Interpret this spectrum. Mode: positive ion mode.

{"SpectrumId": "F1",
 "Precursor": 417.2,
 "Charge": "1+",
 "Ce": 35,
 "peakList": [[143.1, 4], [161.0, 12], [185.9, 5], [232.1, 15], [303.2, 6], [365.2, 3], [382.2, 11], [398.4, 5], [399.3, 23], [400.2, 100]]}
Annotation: Best ion formula, uncertain: C17H33N6O6+. This spectrum alone may not be enough to confirm it. Eluted at 35.0 min.

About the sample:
Organism: Homo sapiens
Instrument: Thermo LTQ XL
Sample metadata: material: sweat; method: gel loaded with 175ug_Peptide; treatment: exercise on treadmill; fraction: gel slice 1; chromatography: Reversed phase; Easy-Spray PepMap 50µm x 150µm, 100Å, 2µm
Study: The in-gel proteomic characterization of exercise-induced sweat - (part III)
